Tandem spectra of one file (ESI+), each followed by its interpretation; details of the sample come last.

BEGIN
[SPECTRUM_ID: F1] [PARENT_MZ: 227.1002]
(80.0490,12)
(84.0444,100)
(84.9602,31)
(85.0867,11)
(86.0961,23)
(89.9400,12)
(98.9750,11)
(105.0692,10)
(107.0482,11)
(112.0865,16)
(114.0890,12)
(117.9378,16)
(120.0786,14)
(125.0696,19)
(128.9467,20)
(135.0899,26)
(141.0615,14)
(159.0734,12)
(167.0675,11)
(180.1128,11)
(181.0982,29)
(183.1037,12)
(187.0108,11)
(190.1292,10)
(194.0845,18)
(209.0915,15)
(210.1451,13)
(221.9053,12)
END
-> By mass alone: 86.0961 C5H12N+, 84.0444 C4H6NO+, 80.0490 C5H6N+. Retention time: 84 s.

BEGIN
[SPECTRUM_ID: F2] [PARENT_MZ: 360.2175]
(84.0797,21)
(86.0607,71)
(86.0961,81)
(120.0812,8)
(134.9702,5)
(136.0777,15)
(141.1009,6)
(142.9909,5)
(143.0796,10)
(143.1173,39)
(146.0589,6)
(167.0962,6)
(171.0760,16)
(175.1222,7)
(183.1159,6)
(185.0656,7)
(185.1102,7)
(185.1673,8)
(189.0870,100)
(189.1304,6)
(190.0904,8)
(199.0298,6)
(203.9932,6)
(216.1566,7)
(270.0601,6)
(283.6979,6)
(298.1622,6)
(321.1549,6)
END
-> Best ion formula, uncertain: C21H30NO4+. A better scan would help confirm this. Retention time: 88 s.

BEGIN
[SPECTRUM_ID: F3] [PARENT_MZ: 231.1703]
(83.9752,4)
(84.0818,17) C5H10N+
(84.9599,6)
(86.0960,100) C5H12N+
(87.1001,4)
(97.9911,5)
(102.0902,5)
(107.0584,4)
(110.1047,6)
(112.9197,4)
(118.9275,4)
(127.9689,5)
(129.1030,18) C6H13N2O+
(137.0762,7)
(146.0792,4)
(147.1133,6) C6H15N2O2+ (loss of C5H8O)
(149.0889,7)
(151.0870,5) C8H11N2O+ (loss of C3H12O2)
(155.0428,5)
(160.9164,5)
(174.0666,6)
(174.8689,6)
(178.1300,6)
(182.0111,5)
(201.8671,5)
(214.1100,5)
(215.0756,5)
(228.0767,6)
END
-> Likely formula C11H22N2O3 ([M+H]+, ion C11H23N2O3+). Retention time: 88 s.

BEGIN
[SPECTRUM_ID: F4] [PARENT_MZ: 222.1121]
(84.0807,18) C5H10N+
(86.0602,14) C4H8NO+
(86.0946,15)
(96.9370,11)
(109.0748,9)
(113.9632,12)
(119.0727,32) C8H9N+•
(124.0357,8)
(125.9852,10)
(130.0644,12) C9H8N+ (loss of C3H8O3)
(131.0470,8)
(135.0461,9)
(136.9273,14)
(141.9361,13)
(143.0708,18) C7H11O3+ (loss of C5H5N)
(145.0403,12)
(148.1127,10) C10H14N+ (loss of C2H2O3)
(150.0262,13)
(156.9798,11)
(158.0990,42)
(167.0898,10)
(172.9478,9)
(173.9488,10)
(176.1078,100) C11H14NO+ (loss of CH2O2)
(178.0989,11) C11H14O2+•
(203.0321,9)
(216.1433,10)
(217.0486,8)
END
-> Likely formula C12H15NO3 ([M+H]+, ion C12H16NO3+). Retention time: 90 s.

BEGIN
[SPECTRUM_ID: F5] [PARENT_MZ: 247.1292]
(84.0816,9) C5H10N+
(86.0598,7) C4H8NO+
(86.0963,100) C5H12N+
(88.0405,7)
(88.9888,7)
(102.9474,7)
(110.0719,8)
(112.0820,7)
(120.0831,11)
(128.0004,7)
(129.0994,6)
(132.1015,31) C6H14NO2+
(139.0943,6)
(143.0055,13)
(153.0525,7)
(155.1169,12)
(161.0130,24)
(173.1089,6)
(178.0024,12)
(181.0236,7)
(181.0442,7)
(184.9550,6)
(190.9446,8)
(192.9061,8)
(194.0031,8)
(196.0903,7)
(201.1304,7)
(214.0779,8)
END
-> Composition C10H19N2O5+; not identified further. A better scan would help confirm this. Retention time: 90 s.
Structure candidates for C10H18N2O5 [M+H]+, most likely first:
- 0.13 aspartylleucine, CC(C)CC(NC(=O)C(N)CC(=O)O)C(=O)O
- 0.06 Asp-Ile, CCC(C)C(NC(=O)C(N)CC(=O)O)C(=O)O
- 0.05 beta-Aspartylleucine, CC(C)CC(NC(=O)CC(N)C(=O)O)C(=O)O
- 0.04 Leu-Asp, CC(C)CC(N)C(=O)NC(CC(=O)O)C(=O)O
- 0.03 beta-Asp-Ile, CCC(C)C(NC(=O)CC(N)C(=O)O)C(=O)O
- 0.69 none of these

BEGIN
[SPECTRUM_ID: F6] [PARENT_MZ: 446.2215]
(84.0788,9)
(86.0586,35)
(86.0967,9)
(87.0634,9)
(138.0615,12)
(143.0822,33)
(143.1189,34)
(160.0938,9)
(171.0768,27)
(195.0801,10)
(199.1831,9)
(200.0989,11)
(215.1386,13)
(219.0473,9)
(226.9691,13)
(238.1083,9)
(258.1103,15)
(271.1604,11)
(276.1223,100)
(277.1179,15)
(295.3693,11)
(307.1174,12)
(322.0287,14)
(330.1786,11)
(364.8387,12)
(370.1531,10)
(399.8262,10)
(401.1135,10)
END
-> By mass alone: 143.1189 C7H15N2O+, 86.0967 C5H12N+. Retention time: 90 s.

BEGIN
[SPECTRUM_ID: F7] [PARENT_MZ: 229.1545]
(84.0811,26) C5H10N+
(84.9613,6)
(85.0387,12)
(86.0971,100) C5H12N+
(96.0802,9) C6H10N+
(97.9658,5)
(98.9838,5)
(106.9946,8)
(112.0660,5)
(113.0352,8) C4H5N2O2+
(113.1097,11)
(121.0651,9) C8H9O+
(127.0863,6) C6H11N2O+
(128.9501,6)
(129.1041,6)
(141.0985,10)
(145.0951,6)
(157.0859,5) C8H13O3+ (loss of C3H8N2)
(160.0818,5)
(163.9439,11)
(164.9073,6)
(169.0979,7) C8H13N2O2+ (loss of C3H8O)
(180.0970,5)
(181.0962,9)
(183.1466,5)
(189.0358,6)
(194.9059,6)
(229.1554,14) C11H21N2O3+ precursor
END
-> Best ion formula, uncertain: C11H21N2O3+. Class: Carboxylic acids and derivatives. Retention time: 92 s.

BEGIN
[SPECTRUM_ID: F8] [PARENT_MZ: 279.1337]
(84.0456,10)
(84.0812,13) C5H10N+
(84.9636,6)
(86.0978,7)
(91.0556,24)
(95.0619,6)
(108.0417,7)
(112.0880,6)
(116.0717,11) C5H10NO2+
(119.0496,16) C8H7O+
(120.0818,9) C8H10N+
(123.0857,7)
(127.0864,6) C6H11N2O+
(129.1040,6)
(130.0652,6) C9H8N+
(136.0759,100) C8H10NO+
(139.0147,6) C5H3N2O3+
(141.9787,6)
(143.0019,6)
(170.9678,6)
(172.0804,6)
(183.9113,9)
(186.9977,6)
(195.0415,6) C8H7N2O4+ (loss of C6H12)
(195.1113,11)
(209.9507,7)
(210.0396,6)
(228.0795,6)
END
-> Likely formula C14H18N2O4 ([M+H]+, ion C14H19N2O4+). Retention time: 94 s.

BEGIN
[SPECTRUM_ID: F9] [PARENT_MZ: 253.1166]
(78.0418,5)
(84.0451,6) C4H6NO+
(84.0812,32) C5H10N+
(84.9603,6)
(86.9508,4)
(88.9552,4)
(95.0855,4) C7H11+
(96.0414,5)
(103.0545,4)
(108.0507,6)
(110.0705,13)
(120.0808,100) C8H10N+
(121.0860,4)
(122.0972,6) C8H12N+
(122.9728,4)
(124.1130,5) C8H14N+
(131.0125,4)
(142.0505,4) C6H8NO3+
(143.1180,5)
(144.0822,4)
(149.0649,5)
(161.1078,4) C10H13N2+ (loss of C2H4O4)
(164.1078,5) C10H14NO+ (loss of C2H3NO3)
(166.0906,6)
(178.0857,5) C10H12NO2+ (loss of C2H5NO2)
(195.1170,4)
(201.9297,5)
(216.0712,4)
END
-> [M+H]+ of C12H16N2O4; a weak lead is Ser-phe, NC(CO)C(=O)NC(Cc1ccccc1)C(=O)O or something close to it. A better scan would help confirm this. Retention time: 95 s.
Structure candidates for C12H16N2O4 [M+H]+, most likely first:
- 0.08 Ser-phe, NC(CO)C(=O)NC(Cc1ccccc1)C(=O)O
- 0.04 H-Phe-Ser-OH, NC(Cc1ccccc1)C(=O)NC(CO)C(=O)O
- 0.88 none of these

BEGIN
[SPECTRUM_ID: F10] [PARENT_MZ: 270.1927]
(84.0801,14) C5H10N+
(86.0933,6)
(98.0613,20)
(110.0722,4)
(111.0569,7)
(113.1075,10) C6H13N2+
(120.0799,4)
(121.0805,5)
(123.0235,4)
(126.0591,4)
(136.0684,4)
(136.9310,4)
(138.1276,7) C9H16N+
(141.1003,8)
(155.0868,4)
(158.0913,4)
(166.1239,10)
(166.9864,4)
(170.0169,4)
(176.0298,4)
(183.1503,59) C10H19N2O+ (loss of C2H5N3O)
(184.1514,8)
(192.1155,4)
(198.9448,4)
(211.1431,100) C9H17N5O+•
(230.1499,4)
(253.1665,9) C12H21N4O2+ (loss of NH3)
(270.1929,17) C12H24N5O2+ precursor
END
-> [M+H]+ of C12H23N5O2; a weak lead is cyclo(L-Leu-Arg), CC(C)CC1NC(=O)C(CCCNC(=N)N)NC1=O or something close to it. Class: Carboxylic acids and derivatives. Retention time: 95 s.
Structure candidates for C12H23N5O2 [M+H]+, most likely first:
- 0.58 cyclo(L-Leu-Arg), CC(C)CC1NC(=O)C(CCCNC(=N)N)NC1=O
- 0.05 CCC(C)C1NC(=O)C(CCCNC(=N)N)NC1=O (in silico)
- 0.37 none of these

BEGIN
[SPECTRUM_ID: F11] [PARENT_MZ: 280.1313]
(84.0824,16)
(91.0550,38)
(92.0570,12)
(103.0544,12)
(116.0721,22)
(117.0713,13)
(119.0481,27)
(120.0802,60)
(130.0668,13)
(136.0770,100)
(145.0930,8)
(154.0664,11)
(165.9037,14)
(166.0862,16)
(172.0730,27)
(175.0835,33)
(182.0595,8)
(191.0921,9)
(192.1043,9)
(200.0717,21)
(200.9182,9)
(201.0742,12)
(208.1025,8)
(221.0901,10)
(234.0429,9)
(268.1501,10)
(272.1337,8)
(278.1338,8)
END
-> Best ion formula, uncertain: C18H18NO2+. A better scan would help confirm this. Retention time: 99 s.

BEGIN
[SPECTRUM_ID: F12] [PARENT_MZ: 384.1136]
(84.0445,14) C4H6NO+
(110.0691,14)
(111.0912,8) C6H11N2+
(126.0510,8)
(129.9360,8)
(136.0704,19)
(147.1140,7)
(157.0943,7)
(162.0795,28) C9H10N2O+•
(173.0954,9)
(180.1187,8)
(187.1127,8)
(192.0533,16) C9H8N2O3+•
(197.1235,8)
(199.0722,8) C8H11N2O4+
(206.0724,16) C13H8N3+
(223.0582,7)
(231.8611,9)
(232.0587,10)
(234.0619,10)
(252.0701,100)
(286.8243,7)
(296.1354,7) C12H18N5O4+ (loss of C2O4)
(298.0707,8)
(311.8796,7)
(317.1412,7)
(336.8938,7)
(382.2605,8)
END
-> [M+H]+ of C14H17N5O8; probably S-N6-succinyladenosine, O=C(O)CC(Nc1ncnc2c1ncn2C1OC(CO)C(O)C1O)C(=O)O or a near isomer. Retention time: 99 s.
Structure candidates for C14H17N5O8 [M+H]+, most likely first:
- 0.45 S-N6-succinyladenosine, O=C(O)CC(Nc1ncnc2c1ncn2C1OC(CO)C(O)C1O)C(=O)O
- 0.55 none of these

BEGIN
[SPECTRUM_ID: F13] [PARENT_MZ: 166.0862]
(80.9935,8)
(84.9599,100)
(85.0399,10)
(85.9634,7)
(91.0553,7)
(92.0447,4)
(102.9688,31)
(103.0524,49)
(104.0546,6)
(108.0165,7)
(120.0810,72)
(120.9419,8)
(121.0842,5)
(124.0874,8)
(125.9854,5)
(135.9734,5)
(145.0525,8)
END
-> Composition C9H12NO2+; not identified further. A better scan would help confirm this. Some main peaks are unassigned, so the spectrum may be mixed. Retention time: 105 s.

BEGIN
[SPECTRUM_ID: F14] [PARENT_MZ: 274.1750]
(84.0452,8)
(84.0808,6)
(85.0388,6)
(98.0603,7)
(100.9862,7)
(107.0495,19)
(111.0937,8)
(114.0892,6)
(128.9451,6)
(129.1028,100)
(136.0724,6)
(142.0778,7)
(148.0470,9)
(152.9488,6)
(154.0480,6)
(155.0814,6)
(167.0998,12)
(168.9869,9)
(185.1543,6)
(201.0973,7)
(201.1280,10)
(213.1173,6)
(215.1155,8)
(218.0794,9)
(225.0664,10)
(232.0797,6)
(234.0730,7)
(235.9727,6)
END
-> By mass alone: 129.1028 C6H13N2O+, 98.0603 C5H8NO+, 85.0388 C3H5N2O+, 84.0808 C5H10N+, 84.0452 C4H6NO+. Retention time: 106 s.

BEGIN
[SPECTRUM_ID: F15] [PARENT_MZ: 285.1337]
(82.0520,30)
(83.0599,28) C4H7N2+
(84.0805,22) C5H10N+
(93.0691,18) C7H9+
(103.0272,10)
(110.0710,100) C5H8N3+
(120.0803,15) C8H10N+
(126.0711,12)
(128.9968,10)
(143.1276,11)
(156.0659,22)
(157.8984,11)
(166.0587,18)
(169.1354,10)
(183.1185,20)
(192.8784,11)
(195.0339,12)
(211.1155,11)
(212.1174,43) C13H14N3+ (loss of C2H3NO2)
(249.0905,18) C15H11N3O+•
(250.0936,11)
(255.1505,14)
(257.1410,13) C14H17N4O+ (loss of CO)
(263.0926,10)
(267.9169,12)
(268.1113,13)
(283.1749,11)
(285.1357,13) C15H17N4O2+ precursor
END
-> Likely formula C15H16N4O2 ([M+H]+, ion C15H17N4O2+). A better scan would help confirm this. Retention time: 106 s.
Structure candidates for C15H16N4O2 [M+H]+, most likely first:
- 0.15 CYCLO(-HIS-PHE), O=C1NC(Cc2cnc[nH]2)C(=O)NC1Cc1ccccc1
- 0.85 none of these

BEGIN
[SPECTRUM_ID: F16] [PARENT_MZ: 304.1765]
(84.0480,6)
(86.0597,5) C4H8NO+
(86.0957,15) C5H12N+
(87.1033,6)
(91.0537,10) C7H7+
(98.0586,16)
(99.0545,8)
(110.0225,8)
(110.0687,7)
(116.0717,9) C5H10NO2+
(120.0797,12)
(121.0853,6)
(129.1042,8)
(132.1025,14) C6H14NO2+
(143.1210,6)
(145.0645,5) C10H9O+
(172.1116,23) C12H14N+
(175.0838,12)
(183.9230,5)
(189.1232,11)
(200.1080,25) C13H14NO+
(217.1324,50) C11H15N5+•
(245.1281,100) C14H17N2O2+ (loss of CH5N3)
(246.1072,5)
(246.1331,23)
(257.0996,5)
(284.0946,6)
(304.1776,15) C15H22N5O2+ precursor
END
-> [M+H]+ of C15H21N5O2; probably N=C(N)NCCCC1NC(=O)C(Cc2ccccc2)NC1=O or a near isomer. Retention time: 110 s.
Structure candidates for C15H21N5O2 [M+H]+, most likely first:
- 0.73 N=C(N)NCCCC1NC(=O)C(Cc2ccccc2)NC1=O
- 0.27 none of these

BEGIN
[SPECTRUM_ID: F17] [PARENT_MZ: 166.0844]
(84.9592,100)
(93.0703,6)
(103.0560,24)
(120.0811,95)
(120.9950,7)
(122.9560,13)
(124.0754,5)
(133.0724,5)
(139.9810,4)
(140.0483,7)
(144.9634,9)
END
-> Best ion formula, uncertain: C9H12NO2+. Some main peaks are unassigned, so the spectrum may be mixed. Retention time: 111 s.

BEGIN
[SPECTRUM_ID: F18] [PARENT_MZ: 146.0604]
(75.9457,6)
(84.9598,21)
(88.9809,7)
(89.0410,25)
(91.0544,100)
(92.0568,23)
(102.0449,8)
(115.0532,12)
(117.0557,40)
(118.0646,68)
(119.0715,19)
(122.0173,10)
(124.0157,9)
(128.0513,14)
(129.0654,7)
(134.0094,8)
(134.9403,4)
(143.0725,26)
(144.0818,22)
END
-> Composition C9H8NO+; not identified further. A better scan would help confirm this. Retention time: 113 s.

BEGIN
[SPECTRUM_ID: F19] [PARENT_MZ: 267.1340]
(84.0819,21)
(86.0996,20)
(88.9519,8)
(97.9915,7)
(98.0978,7)
(113.1095,11)
(120.0813,100) C8H10N+
(121.9943,13)
(123.0746,5)
(131.0496,5) C9H7O+
(132.0038,6)
(141.1022,5) C7H13N2O+
(148.1104,5)
(149.0598,19) C9H9O2+
(151.0419,7)
(153.1405,6)
(158.1025,6)
(164.9310,5)
(166.0867,17) C9H12NO2+
(166.1199,12)
(171.0124,5)
(171.0651,5) C8H11O4+ (loss of C5H8N2)
(183.1481,16)
(188.0718,8) C11H10NO2+ (loss of C2H9NO2)
(209.9523,6)
(211.1434,19) C11H19N2O2+ (loss of C2O2)
(243.1170,6)
(253.1683,6)
END
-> Best ion formula, uncertain: C13H19N2O4+. Retention time: 115 s.

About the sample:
Instrument: maXis
Sample metadata: method: polar C18 reverse phase, positive ESI, maXis Q-ToF; run type: medium control; extract: methanol; medium: fecal culture medium with bile salts; time: 72 h anaerobic incubation; strain: Propionibacterium acnes HL078PA1
Project: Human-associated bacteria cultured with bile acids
